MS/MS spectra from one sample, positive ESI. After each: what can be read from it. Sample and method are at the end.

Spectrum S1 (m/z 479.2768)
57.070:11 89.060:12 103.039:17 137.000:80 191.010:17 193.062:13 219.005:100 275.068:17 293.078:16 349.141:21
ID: Best ion formula, uncertain: C28H40NaO5+. This scan alone may not settle the call. RT 7.2 min.
Peaks:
57.070 C4H9+
103.039 C4H7O3+
193.062 C12H10NaO+
293.078 C16H14NaO4+
349.141 C20H22NaO4+

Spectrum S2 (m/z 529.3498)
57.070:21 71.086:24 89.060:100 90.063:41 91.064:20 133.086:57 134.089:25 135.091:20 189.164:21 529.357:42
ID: Best ion formula, uncertain: C30H50NaO6+. Another ion of the same compound would help confirm this. RT 7.5 min.
Peaks:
57.070 C4H9+
71.086 C5H11+
189.164 C14H21+

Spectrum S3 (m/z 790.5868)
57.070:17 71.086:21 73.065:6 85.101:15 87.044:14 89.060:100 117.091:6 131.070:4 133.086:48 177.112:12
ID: Likely formula C39H80O14 ([M+NH4]+, ion C39H84NO14+). Class: Organooxygen compounds. RT 7.3 min.
Peaks:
57.070 C4H9+
71.086 C5H11+
73.065 C4H9O+
85.101 C6H13+
87.044 C4H7O2+
89.060 C4H9O2+
117.091 C6H13O2+
133.086 C6H13O3+
177.112 C8H17O4+
Chance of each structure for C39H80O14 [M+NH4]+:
26% CCCCCCCCCCCCCOCCOCCOCCOCCOCCOCCOCCOCCOCCOCCOCCOCCOCCO
5% CC(C)CCCCCCCCCCOCCOCCOCCOCCOCCOCCOCCOCCOCCOCCOCCOCCOCCO
69% other

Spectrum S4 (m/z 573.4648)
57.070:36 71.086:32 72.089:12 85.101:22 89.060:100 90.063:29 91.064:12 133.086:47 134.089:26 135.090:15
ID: Small ions: 133.086 C6H13O3+, 89.060 C4H9O2+, 85.101 C6H13+, 71.086 C5H11+, 57.070 C4H9+. No formula scored well. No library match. RT 7.2 min.

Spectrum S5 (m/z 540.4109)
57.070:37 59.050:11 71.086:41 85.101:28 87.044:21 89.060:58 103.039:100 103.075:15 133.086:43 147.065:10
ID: [M+NH4]+ of C27H54O9; a weak lead is CCCCCCCCCCCCCOCCOCCOCCOCCOCCOCCOCC(=O)O or something close to it. Class: Carboxylic acids and derivatives. RT 7.2 min.
Peaks:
57.070 C4H9+
59.050 C3H7O+
71.086 C5H11+
85.101 C6H13+
87.044 C4H7O2+
89.060 C4H9O2+
103.039 C4H7O3+
103.075 C5H11O2+
133.086 C6H13O3+
147.065 C6H11O4+
Chance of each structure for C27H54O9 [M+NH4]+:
68% CCCCCCCCCCCCCOCCOCCOCCOCCOCCOCCOCC(=O)O
32% other

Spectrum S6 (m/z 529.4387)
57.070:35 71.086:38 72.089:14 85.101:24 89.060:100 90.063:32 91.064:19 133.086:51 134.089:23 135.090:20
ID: Small ions: 133.086 C6H13O3+, 89.060 C4H9O2+, 85.101 C6H13+, 71.086 C5H11+. No formula scored well. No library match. RT 7.3 min.

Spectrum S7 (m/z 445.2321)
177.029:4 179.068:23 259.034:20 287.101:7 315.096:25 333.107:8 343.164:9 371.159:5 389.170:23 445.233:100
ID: Tentatively dibutyl 2-dibutoxyphosphorylbutanedioate, CCCCOC(=O)CC(C(=O)OCCCC)P(=O)(OCCCC)OCCCC (C20H39O7P, [M+Na]+). RT 7.3 min.
Peaks:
177.029 C4H11NaO4P+
179.068 C8H12NaO3+
259.034 C8H13NaO6P+
287.101 C11H21NaO5P+
315.096 C12H21NaO6P+
333.107 C12H23NaO7P+
343.164 C15H29NaO5P+
371.159 C16H29NaO6P+ (C4H10O lost)
389.170 C16H31NaO7P+ (C4H8 lost)
445.233 precursor
Chance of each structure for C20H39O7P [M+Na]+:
54% dibutyl 2-dibutoxyphosphorylbutanedioate, CCCCOC(=O)CC(C(=O)OCCCC)P(=O)(OCCCC)OCCCC
6% CC(C)COC(=O)CC(C(=O)OCC(C)C)P(=O)(OCC(C)C)OCC(C)C (in silico)
40% other

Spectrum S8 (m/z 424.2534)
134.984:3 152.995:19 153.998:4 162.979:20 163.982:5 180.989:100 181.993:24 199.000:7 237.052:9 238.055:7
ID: Tentatively dibutyl 2-dibutoxyphosphorylbutanedioate, CCCCOC(=O)CC(C(=O)OCCCC)P(=O)(OCCCC)OCCCC (C20H39O7P, [M+H]+). The selected precursor is its M+1 isotope peak. RT 7.3 min.

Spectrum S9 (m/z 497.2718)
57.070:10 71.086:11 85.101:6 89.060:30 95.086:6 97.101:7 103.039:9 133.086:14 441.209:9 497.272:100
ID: Likely formula C24H42O9 ([M+Na]+, ion C24H42NaO9+). This scan alone may not settle the call. RT 7.5 min.
Peaks:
57.070 C4H9+
71.086 C5H11+
85.101 C6H13+
89.060 C4H9O2+
95.086 C7H11+
97.101 C7H13+
103.039 C4H7O3+
133.086 C6H13O3+
441.209 C20H34NaO9+ (C4H8 lost)
497.272 precursor

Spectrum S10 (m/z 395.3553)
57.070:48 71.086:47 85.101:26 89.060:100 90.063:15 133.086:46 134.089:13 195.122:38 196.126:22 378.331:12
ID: Small ions: 133.086 C6H13O3+, 89.060 C4H9O2+, 85.101 C6H13+, 71.086 C5H11+, 57.070 C4H9+. No formula scored well. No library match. RT 7.2 min.

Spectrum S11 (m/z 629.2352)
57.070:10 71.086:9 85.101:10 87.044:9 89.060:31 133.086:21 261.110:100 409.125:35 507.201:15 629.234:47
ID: Likely formula C34H38O10 ([M+Na]+, ion C34H38NaO10+). RT 7.5 min.
Peaks:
57.070 C4H9+
71.086 C5H11+
85.101 C6H13+
87.044 C4H7O2+
261.110 C13H18NaO4+
409.125 C21H22NaO7+
507.201 C29H31O8+
629.234 precursor

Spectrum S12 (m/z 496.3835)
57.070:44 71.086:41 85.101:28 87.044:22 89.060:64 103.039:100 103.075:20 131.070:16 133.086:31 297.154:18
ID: [M+NH4]+ of C25H50O8; a weak lead is CCCCCCCCCCCCCOCCOCCOCCOCCOCCOCC(=O)O or something close to it. Class: Carboxylic acids and derivatives. RT 7.3 min.
Peaks:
57.070 C4H9+
71.086 C5H11+
85.101 C6H13+
87.044 C4H7O2+
89.060 C4H9O2+
103.039 C4H7O3+
103.075 C5H11O2+
131.070 C6H11O3+
133.086 C6H13O3+
297.154 C12H25O8+
Chance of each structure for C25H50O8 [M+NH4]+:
60% CCCCCCCCCCCCCOCCOCCOCCOCCOCCOCC(=O)O
40% other

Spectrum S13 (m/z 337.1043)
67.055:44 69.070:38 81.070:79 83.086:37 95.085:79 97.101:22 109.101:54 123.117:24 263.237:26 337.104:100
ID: Likely formula C18H18O5 ([M+Na]+, ion C18H18NaO5+). RT 7.4 min.
Peaks:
67.055 C5H7+
69.070 C5H9+
81.070 C6H9+
83.086 C6H11+
95.085 C7H11+
97.101 C7H13+
109.101 C8H13+
337.104 precursor

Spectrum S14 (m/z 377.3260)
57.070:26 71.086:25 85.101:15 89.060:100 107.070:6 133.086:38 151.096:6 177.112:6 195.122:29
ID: [M+H]+ of C21H44O5; a weak lead is 2-[2-[2-(2-tridecoxyethoxy)ethoxy]ethoxy]ethanol, CCCCCCCCCCCCCOCCOCCOCCOCCO or something close to it. RT 7.5 min.
Peaks:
57.070 C4H9+
71.086 C5H11+
85.101 C6H13+
107.070 C4H11O3+
151.096 C6H15O4+
195.122 C8H19O5+
Chance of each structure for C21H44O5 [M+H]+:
58% 2-[2-[2-(2-tridecoxyethoxy)ethoxy]ethoxy]ethanol, CCCCCCCCCCCCCOCCOCCOCCOCCO
42% other

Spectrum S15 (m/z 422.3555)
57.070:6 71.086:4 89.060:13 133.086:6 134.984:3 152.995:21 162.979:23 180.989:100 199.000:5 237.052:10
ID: Best ion formula, uncertain: C23H49O6+. The selected precursor is its M+1 isotope peak. RT 7.3 min.

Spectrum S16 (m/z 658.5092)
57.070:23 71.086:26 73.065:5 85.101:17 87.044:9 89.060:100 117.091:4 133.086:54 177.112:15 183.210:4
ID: [M+NH4]+ of C33H68O11; a weak lead is C13-Alcohol-10-ethoxylate, CCCCCCCCCCCCCOCCOCCOCCOCCOCCOCCOCCOCCOCCOCCO or something close to it. RT 7.3 min.
Peaks:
57.070 C4H9+
71.086 C5H11+
73.065 C4H9O+
85.101 C6H13+
87.044 C4H7O2+
89.060 C4H9O2+
117.091 C6H13O2+
133.086 C6H13O3+
177.112 C8H17O4+
183.210 C13H27+
Chance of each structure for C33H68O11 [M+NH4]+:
38% C13-Alcohol-10-ethoxylate, CCCCCCCCCCCCCOCCOCCOCCOCCOCCOCCOCCOCCOCCOCCO
4% CC(C)CCCCCCCCCCOCCOCCOCCOCCOCCOCCOCCOCCOCCOCCO
58% other

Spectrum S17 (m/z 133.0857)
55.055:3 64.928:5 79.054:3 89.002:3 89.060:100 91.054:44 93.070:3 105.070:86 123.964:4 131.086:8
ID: Ion formula C6H13O3+; adduct and structure open. Possibly formed in the source. RT 7.3 min.

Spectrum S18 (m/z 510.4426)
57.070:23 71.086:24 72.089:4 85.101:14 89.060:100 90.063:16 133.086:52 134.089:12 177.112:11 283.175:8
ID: Small ions: 133.086 C6H13O3+, 89.060 C4H9O2+, 85.101 C6H13+, 71.086 C5H11+, 57.070 C4H9+. No formula scored well. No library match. RT 7.4 min.

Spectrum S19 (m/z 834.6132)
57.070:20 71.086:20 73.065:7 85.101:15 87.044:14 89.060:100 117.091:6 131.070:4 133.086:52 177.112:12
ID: Likely formula C41H84O15 ([M+NH4]+, ion C41H88NO15+). Class: Organooxygen compounds. RT 7.3 min.
Peaks:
57.070 C4H9+
71.086 C5H11+
73.065 C4H9O+
85.101 C6H13+
87.044 C4H7O2+
89.060 C4H9O2+
117.091 C6H13O2+
131.070 C6H11O3+
133.086 C6H13O3+
177.112 C8H17O4+
Chance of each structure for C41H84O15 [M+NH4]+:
28% CCCCCCCCCCCCCOCCOCCOCCOCCOCCOCCOCCOCCOCCOCCOCCOCCOCCOCCO
6% CC(C)CCCCCCCCCCOCCOCCOCCOCCOCCOCCOCCOCCOCCOCCOCCOCCOCCOCCO
66% other

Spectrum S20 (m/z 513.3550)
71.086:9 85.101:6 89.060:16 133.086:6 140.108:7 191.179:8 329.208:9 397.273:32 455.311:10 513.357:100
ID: Best ion formula, uncertain: C30H50NaO5+. This scan alone may not settle the call. RT 7.6 min.
Peaks:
71.086 C5H11+
85.101 C6H13+
191.179 C14H23+
329.208 C19H30NaO3+
513.357 precursor

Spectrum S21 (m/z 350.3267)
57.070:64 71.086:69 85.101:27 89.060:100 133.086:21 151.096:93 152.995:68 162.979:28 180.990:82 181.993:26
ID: [M+NH4]+ of C19H40O4; a weak lead is 2-[2-(2-tridecoxyethoxy)ethoxy]ethanol, CCCCCCCCCCCCCOCCOCCOCCO or something close to it. Class: Organooxygen compounds. RT 7.2 min.
Peaks:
57.070 C4H9+
71.086 C5H11+
85.101 C6H13+
151.096 C6H15O4+
Chance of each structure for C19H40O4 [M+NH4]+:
54% 2-[2-(2-tridecoxyethoxy)ethoxy]ethanol, CCCCCCCCCCCCCOCCOCCOCCO
5% 2-[2-[2-(11-methyldodecoxy)ethoxy]ethoxy]ethanol, CC(C)CCCCCCCCCCOCCOCCOCCO
41% other

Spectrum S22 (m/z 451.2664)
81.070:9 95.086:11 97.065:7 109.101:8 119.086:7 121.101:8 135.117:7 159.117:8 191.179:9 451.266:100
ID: Small ions: 159.117 C12H15+, 135.117 C10H15+, 121.101 C9H13+, 119.086 C9H11+, 109.101 C8H13+, 97.065 C6H9O+, 95.086 C7H11+, 81.070 C6H9+. Tentative formulas, best first: C23H40NaO7+, score 0.20. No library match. RT 7.5 min.

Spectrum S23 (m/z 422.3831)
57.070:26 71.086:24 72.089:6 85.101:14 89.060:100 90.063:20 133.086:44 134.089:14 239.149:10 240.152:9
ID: [M+NH4]+ of C23H48O5; a weak lead is 2-[2-[2-(2-pentadecoxyethoxy)ethoxy]ethoxy]ethanol, CCCCCCCCCCCCCCCOCCOCCOCCOCCO or something close to it. RT 7.4 min.
Peaks:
57.070 C4H9+
71.086 C5H11+
85.101 C6H13+
Chance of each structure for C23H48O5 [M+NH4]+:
60% 2-[2-[2-(2-pentadecoxyethoxy)ethoxy]ethoxy]ethanol, CCCCCCCCCCCCCCCOCCOCCOCCOCCO
40% other

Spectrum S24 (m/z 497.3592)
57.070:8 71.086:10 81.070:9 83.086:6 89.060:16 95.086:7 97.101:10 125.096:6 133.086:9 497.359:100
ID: Best ion formula, uncertain: C30H50NaO4+. Another ion of the same compound would help confirm this. RT 7.5 min.
Peaks:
57.070 C4H9+
71.086 C5H11+
81.070 C6H9+
83.086 C6H11+
95.086 C7H11+
97.101 C7H13+
125.096 C8H13O+
497.359 precursor

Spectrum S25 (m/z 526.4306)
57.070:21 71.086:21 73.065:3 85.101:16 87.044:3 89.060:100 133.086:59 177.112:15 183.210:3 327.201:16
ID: [M+NH4]+ of C27H56O8; a weak lead is CCCCCCCCCCCCCOCCOCCOCCOCCOCCOCCOCCO or something close to it. Class: Organooxygen compounds. RT 7.4 min.
Peaks:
57.070 C4H9+
71.086 C5H11+
85.101 C6H13+
327.201 C14H31O8+
Chance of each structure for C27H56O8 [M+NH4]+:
70% CCCCCCCCCCCCCOCCOCCOCCOCCOCCOCCOCCO
4% CC(C)CCCCCCCCCCOCCOCCOCCOCCOCCOCCOCCO
26% other

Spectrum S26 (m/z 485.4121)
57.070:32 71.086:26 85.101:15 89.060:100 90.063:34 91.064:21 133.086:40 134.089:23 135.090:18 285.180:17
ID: Small ions: 133.086 C6H13O3+, 89.060 C4H9O2+, 85.101 C6H13+, 71.086 C5H11+. No formula scored well. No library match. RT 7.4 min.

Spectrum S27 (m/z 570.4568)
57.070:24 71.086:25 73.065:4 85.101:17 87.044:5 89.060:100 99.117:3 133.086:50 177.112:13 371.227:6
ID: [M+NH4]+ of C29H60O9; a weak lead is CCCCCCCCCCCCCOCCOCCOCCOCCOCCOCCOCCOCCO or something close to it. Class: Organooxygen compounds. RT 7.4 min.
Peaks:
57.070 C4H9+
71.086 C5H11+
73.065 C4H9O+
85.101 C6H13+
87.044 C4H7O2+
89.060 C4H9O2+
133.086 C6H13O3+
177.112 C8H17O4+
371.227 C16H35O9+
Chance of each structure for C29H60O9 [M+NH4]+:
41% CCCCCCCCCCCCCOCCOCCOCCOCCOCCOCCOCCOCCO
10% CC(C)CCCCCCCCCCOCCOCCOCCOCCOCCOCCOCCOCCO
49% other

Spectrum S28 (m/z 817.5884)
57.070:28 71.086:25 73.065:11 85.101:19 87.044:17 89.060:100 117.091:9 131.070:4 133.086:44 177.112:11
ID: Best ion formula, uncertain: C41H85O15+. Class: Organooxygen compounds. RT 7.2 min.
Peaks:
57.070 C4H9+
71.086 C5H11+
73.065 C4H9O+
85.101 C6H13+
87.044 C4H7O2+
89.060 C4H9O2+
117.091 C6H13O2+
133.086 C6H13O3+
177.112 C8H17O4+

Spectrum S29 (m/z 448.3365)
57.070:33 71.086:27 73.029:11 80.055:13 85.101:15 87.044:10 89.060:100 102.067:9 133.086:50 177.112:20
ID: Small ions: 133.086 C6H13O3+, 89.060 C4H9O2+, 87.044 C4H7O2+, 85.101 C6H13+, 73.029 C3H5O2+, 71.086 C5H11+. No formula scored well. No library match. RT 7.3 min.

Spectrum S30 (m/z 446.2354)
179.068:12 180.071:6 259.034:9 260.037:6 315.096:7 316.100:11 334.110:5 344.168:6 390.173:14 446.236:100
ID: Ion formula C20H39NaO7P+; adduct and structure open. The selected precursor is its M+1 isotope peak. RT 7.3 min.

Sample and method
Source given for the study: environmental samples
Acquired on: Q Exactive
Method: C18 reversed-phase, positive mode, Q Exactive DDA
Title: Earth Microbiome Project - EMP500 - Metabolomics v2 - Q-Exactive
